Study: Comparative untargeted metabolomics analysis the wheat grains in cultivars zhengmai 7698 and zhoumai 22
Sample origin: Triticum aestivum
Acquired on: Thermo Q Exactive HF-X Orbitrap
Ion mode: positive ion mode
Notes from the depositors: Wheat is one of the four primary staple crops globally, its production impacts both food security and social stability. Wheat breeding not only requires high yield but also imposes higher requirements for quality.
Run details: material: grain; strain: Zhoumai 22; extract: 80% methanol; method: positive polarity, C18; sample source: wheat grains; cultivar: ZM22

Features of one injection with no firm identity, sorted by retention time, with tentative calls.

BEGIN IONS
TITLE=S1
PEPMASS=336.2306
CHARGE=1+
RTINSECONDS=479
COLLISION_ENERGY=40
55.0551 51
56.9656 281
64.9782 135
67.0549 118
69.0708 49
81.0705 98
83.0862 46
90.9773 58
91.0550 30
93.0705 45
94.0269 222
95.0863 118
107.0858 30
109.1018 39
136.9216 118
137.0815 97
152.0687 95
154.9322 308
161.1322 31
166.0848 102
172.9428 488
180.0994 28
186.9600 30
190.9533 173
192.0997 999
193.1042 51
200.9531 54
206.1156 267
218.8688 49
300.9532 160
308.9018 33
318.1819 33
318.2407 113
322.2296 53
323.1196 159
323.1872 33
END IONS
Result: By mass alone: 95.0863 C7H11+, 81.0705 C6H9+, 67.0549 C5H7+. The spectrum may be mixed.

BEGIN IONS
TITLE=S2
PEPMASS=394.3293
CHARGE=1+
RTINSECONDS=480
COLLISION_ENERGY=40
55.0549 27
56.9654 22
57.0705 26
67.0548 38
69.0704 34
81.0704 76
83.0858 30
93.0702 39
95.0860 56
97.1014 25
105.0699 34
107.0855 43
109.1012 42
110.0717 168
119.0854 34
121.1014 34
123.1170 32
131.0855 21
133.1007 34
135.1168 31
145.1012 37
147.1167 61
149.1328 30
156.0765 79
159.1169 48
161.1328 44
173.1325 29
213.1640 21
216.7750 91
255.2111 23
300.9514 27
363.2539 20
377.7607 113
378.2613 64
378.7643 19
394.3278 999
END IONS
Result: By mass alone: 173.1325 C13H17+, 161.1328 C12H17+, 159.1169 C12H15+, 149.1328 C11H17+, 147.1167 C11H15+, 145.1012 C11H13+, 135.1168 C10H15+, 131.0855 C10H11+, 123.1170 C9H15+, 121.1014 C9H13+, 119.0854 C9H11+, 110.0717 C5H8N3+, 109.1012 C8H13+, 107.0855 C8H11+, 105.0699 C8H9+, 97.1014 C7H13+, 95.0860 C7H11+, 93.0702 C7H9+, 83.0858 C6H11+, 81.0704 C6H9+, 69.0704 C5H9+, 67.0548 C5H7+, 57.0705 C4H9+, 55.0549 C4H7+. Commonly read as 110.0717 (histidine immonium), though other structures fit. The spectrum may be mixed.

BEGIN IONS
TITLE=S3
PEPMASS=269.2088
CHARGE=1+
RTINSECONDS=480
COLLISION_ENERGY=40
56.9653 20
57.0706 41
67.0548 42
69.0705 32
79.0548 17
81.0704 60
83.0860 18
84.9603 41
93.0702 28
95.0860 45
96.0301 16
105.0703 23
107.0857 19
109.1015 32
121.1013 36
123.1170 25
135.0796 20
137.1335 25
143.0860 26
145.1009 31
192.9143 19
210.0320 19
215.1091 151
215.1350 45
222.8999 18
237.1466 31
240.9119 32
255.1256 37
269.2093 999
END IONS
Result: By mass alone: 69.0705 C5H9+, 67.0548 C5H7+, 57.0706 C4H9+.

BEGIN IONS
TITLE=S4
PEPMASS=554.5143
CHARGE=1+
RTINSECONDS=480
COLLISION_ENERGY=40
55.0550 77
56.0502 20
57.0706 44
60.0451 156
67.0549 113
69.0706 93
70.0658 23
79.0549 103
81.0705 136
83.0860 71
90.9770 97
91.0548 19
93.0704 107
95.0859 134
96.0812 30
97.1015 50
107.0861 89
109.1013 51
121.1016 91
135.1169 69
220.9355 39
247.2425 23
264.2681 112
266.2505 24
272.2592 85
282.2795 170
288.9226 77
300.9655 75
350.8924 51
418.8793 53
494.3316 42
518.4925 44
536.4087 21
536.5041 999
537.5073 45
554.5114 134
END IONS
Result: Likely the lipid Cer 34:1;O3 (C34H67NO4, [M+H]+). (p = 0.83).
Peaks: 554.5114: C34H68NO4+ precursor; 536.5041: C34H66NO3+ (H2O lost); 518.4925: C34H64NO2+ (2 H2O lost); 282.2795: C18H36NO+; 272.2592: C16H34NO2+; 135.1169: C10H15+; 121.1016: C9H13+; 109.1013: C8H13+; 107.0861: C8H11+; 97.1015: C7H13+; 95.0859: C7H11+; 93.0704: C7H9+; 83.0860: C6H11+; 81.0705: C6H9+; 79.0549: C6H7+; 69.0706: C5H9+; 67.0549: C5H7+; 60.0451: C2H6NO+; 57.0706: C4H9+; 55.0550: C4H7+

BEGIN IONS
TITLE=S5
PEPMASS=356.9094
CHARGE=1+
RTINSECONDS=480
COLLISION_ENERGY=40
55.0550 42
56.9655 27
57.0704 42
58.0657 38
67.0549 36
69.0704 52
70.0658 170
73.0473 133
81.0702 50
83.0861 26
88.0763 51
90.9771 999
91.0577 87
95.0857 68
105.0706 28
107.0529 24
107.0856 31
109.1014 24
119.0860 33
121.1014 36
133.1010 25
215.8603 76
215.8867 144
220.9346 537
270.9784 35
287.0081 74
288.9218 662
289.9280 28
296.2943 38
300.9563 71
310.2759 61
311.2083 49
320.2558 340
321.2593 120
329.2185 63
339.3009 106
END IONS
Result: By mass alone: 95.0857 C7H11+, 88.0763 C4H10NO+, 81.0702 C6H9+, 70.0658 C4H8N+, 69.0704 C5H9+. Commonly read as 70.0658 (proline immonium), though other structures fit. The spectrum may be mixed.

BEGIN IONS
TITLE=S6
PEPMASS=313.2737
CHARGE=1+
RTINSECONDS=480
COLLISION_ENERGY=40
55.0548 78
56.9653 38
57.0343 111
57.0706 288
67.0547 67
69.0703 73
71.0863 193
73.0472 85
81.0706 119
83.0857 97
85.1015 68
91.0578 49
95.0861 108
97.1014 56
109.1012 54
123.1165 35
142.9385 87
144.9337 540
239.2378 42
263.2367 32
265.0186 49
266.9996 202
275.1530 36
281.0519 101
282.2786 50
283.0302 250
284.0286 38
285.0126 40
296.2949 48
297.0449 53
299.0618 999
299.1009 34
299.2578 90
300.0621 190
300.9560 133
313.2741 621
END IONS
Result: By mass alone: 109.1012 C8H13+, 97.1014 C7H13+, 95.0861 C7H11+, 85.1015 C6H13+, 83.0857 C6H11+, 81.0706 C6H9+, 71.0863 C5H11+, 69.0703 C5H9+, 67.0547 C5H7+, 57.0706 C4H9+, 57.0343 C3H5O+, 55.0548 C4H7+. The spectrum may be mixed.

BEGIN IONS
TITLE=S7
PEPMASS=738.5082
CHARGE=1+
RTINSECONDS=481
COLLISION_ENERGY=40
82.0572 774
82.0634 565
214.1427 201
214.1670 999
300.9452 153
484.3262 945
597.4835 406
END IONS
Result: The ion is C41H73NO8P+. This scan alone may not settle the call. The spectrum may be mixed.

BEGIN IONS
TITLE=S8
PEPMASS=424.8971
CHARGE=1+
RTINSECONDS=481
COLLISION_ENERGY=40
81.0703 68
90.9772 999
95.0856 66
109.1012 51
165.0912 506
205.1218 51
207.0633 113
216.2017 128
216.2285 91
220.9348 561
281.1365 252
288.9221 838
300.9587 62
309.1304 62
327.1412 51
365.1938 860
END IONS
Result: By mass alone: 109.1012 C8H13+, 95.0856 C7H11+, 81.0703 C6H9+. The spectrum may be mixed.

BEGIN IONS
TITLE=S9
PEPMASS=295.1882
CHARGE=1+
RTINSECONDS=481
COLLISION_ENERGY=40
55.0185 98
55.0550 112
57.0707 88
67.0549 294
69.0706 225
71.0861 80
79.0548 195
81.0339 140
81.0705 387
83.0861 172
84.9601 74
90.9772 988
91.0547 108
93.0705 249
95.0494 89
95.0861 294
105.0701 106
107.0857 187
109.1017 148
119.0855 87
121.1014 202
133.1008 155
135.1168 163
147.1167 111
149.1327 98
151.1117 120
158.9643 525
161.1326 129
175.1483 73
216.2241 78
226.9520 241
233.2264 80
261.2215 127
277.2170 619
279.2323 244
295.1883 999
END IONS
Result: By mass alone: 109.1017 C8H13+, 95.0861 C7H11+, 95.0494 C6H7O+, 93.0705 C7H9+, 91.0547 C7H7+, 83.0861 C6H11+, 81.0705 C6H9+, 81.0339 C5H5O+, 79.0548 C6H7+, 71.0861 C5H11+, 69.0706 C5H9+, 67.0549 C5H7+, 57.0707 C4H9+, 55.0550 C4H7+, 55.0185 C3H3O+. The spectrum may be mixed.

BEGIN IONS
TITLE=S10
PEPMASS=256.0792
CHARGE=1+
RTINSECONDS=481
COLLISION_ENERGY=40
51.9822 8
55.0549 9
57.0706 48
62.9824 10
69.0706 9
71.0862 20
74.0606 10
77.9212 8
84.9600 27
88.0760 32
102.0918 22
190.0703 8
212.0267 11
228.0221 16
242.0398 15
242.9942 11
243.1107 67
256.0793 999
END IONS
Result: By mass alone: 102.0918 C5H12NO+, 88.0760 C4H10NO+, 74.0606 C3H8NO+, 71.0862 C5H11+, 69.0706 C5H9+, 57.0706 C4H9+, 55.0549 C4H7+.

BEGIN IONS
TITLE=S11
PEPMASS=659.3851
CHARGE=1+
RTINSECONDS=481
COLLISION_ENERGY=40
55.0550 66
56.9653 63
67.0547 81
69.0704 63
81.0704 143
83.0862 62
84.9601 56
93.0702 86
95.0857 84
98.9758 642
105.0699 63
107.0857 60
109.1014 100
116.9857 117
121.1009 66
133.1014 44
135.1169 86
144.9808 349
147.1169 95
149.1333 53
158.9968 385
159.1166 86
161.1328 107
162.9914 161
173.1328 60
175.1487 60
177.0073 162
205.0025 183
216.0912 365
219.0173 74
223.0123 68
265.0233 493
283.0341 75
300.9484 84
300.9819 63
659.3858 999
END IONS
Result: By mass alone: 173.1328 C13H17+, 161.1328 C12H17+, 159.1166 C12H15+, 149.1333 C11H17+, 147.1169 C11H15+, 135.1169 C10H15+, 133.1014 C10H13+, 121.1009 C9H13+, 109.1014 C8H13+, 107.0857 C8H11+, 105.0699 C8H9+, 95.0857 C7H11+, 93.0702 C7H9+, 83.0862 C6H11+, 81.0704 C6H9+, 69.0704 C5H9+, 67.0547 C5H7+, 55.0550 C4H7+.

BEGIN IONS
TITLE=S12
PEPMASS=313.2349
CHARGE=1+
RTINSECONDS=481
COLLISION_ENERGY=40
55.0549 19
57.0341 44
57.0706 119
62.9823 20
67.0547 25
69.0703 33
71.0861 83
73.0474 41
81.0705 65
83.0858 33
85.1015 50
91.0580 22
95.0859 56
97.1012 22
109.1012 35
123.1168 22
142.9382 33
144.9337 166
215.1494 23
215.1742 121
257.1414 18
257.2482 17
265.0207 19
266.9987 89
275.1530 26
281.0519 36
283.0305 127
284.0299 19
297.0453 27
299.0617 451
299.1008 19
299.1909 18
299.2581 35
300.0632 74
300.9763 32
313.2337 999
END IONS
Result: Likely siloxane background ion. (p = 0.95) The spectrum may be mixed.

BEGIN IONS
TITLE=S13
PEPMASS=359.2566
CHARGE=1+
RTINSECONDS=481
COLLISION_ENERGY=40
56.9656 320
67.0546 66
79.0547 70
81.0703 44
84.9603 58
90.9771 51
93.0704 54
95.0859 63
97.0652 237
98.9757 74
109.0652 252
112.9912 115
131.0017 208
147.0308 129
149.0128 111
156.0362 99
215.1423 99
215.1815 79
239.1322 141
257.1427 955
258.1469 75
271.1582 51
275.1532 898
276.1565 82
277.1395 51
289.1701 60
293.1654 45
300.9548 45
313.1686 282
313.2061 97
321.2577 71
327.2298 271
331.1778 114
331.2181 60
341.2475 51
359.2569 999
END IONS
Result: Tentative composition C21H36NaO3+. This ion alone may not settle the call. The spectrum may be mixed.

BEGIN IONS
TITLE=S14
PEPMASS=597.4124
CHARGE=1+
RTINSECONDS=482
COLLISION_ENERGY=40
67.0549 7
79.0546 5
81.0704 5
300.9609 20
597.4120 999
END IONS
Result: The ion is C35H58NaO6+. This scan alone may not settle the call.

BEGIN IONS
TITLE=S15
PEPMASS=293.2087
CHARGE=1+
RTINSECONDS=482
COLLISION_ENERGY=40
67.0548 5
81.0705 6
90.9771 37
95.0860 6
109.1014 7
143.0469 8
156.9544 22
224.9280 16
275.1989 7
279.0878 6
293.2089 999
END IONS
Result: Tentative composition C16H30NaO3+. This ion alone may not settle the call.

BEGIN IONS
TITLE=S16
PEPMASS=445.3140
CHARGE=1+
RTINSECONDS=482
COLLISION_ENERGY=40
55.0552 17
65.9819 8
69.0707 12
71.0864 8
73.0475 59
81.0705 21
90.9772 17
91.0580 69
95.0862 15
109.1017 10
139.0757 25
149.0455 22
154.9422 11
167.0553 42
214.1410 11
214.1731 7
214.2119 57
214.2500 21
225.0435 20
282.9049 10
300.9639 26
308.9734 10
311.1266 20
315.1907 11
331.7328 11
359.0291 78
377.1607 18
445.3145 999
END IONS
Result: Likely siloxane background ion. This scan alone may not settle the call. (p = 0.93)
